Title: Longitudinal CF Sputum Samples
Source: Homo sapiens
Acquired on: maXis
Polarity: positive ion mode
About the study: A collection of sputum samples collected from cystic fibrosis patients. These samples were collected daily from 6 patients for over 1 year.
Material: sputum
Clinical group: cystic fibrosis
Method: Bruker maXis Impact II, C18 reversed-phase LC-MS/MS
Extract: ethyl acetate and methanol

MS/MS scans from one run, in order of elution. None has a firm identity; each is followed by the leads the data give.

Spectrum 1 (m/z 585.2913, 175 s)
# top (50-100%)
127.084 / 155.080 [C7H11N2O2+] / 252.135 [C12H18N3O3+]
# high (20-50%)
136.058 / 323.209
# mid (5-20%)
70.061 / 81.029 / 84.076 / 110.068 / 112.051 [C4H6N3O+] / 128.087 / 129.101 / 152.053 / 169.132 / 183.114 [C9H15N2O2+] / 195.113 [C10H15N2O2+] / 197.130 [C15H17+] / 224.137 / 226.119 / 252.103 [C16H14NO2+] / 253.140 / 351.204 / 420.224 / 431.218 [C23H31N2O6+ (C2H10N4O4 lost)] / 528.268 [C23H38N5O9+ (C2H3NO lost)] / 585.286 [precursor]
# low (0-5%)
86.093 / 138.055 [C7H8NO2+] / 216.086 / 217.087 / 235.092 / 352.204 / 380.190 / 438.240 [C18H36N3O9+ (C7H5N3O lost)] / 529.264 [C22H37N6O9+ (C3H4O lost)] / 559.811
Best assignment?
C25H41N6O10+; most likely C25H40N6O10 as [M+H]+. No structure assigned.
Candidates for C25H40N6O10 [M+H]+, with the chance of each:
0.18 CC(C)C(NC(=O)C1CCCN1C(=O)C1CCCN1C(=O)CN)C(=O)NC(CO)C(=O)NC(CCC(=O)O)C(=O)O (in silico)
0.82 not listed

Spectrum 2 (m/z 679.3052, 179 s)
# top (50-100%)
110.068 / 348.169 / 679.306 [precursor]
# high (20-50%)
70.060 / 127.083 / 155.080 / 213.087 / 320.172 / 332.145
# mid (5-20%)
84.076 / 111.067 [C4H7N4+] / 129.098 / 185.091 [C8H13N2O3+] / 198.122 [C9H16N3O2+] / 217.082 / 226.120 / 235.119 / 252.135 / 283.138 / 283.177 / 314.135 / 321.177 / 333.146 / 349.171 / 380.231 / 451.197 / 469.205 / 560.251 [C23H38N5O11+ (C6H5N3 lost)]
# low (0-5%)
86.092 / 126.053 / 128.090 / 166.062 / 244.127 / 265.129 / 445.217 / 578.262
Which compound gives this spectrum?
Best ion formula, uncertain: C29H43N8O11+.
Candidates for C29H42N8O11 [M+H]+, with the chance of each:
0.11 CC(C)C(NC(=O)C1CCC(=O)N1)C(=O)NC(Cc1cnc[nH]1)C(=O)N1CCCC1C(=O)NC(CC(=O)O)C(=O)NC(C(=O)O)C(C)O (in silico)
0.89 not listed

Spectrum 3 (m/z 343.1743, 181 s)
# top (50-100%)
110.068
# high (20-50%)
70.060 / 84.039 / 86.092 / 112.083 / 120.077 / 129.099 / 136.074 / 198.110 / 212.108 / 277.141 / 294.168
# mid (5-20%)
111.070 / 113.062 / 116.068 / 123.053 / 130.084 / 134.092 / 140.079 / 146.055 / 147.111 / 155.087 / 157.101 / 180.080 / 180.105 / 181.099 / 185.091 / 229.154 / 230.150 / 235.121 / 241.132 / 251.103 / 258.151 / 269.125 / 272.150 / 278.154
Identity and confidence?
Low-mass fragments fit 157.101 C12H13+, 147.111 C6H15N2O2+.
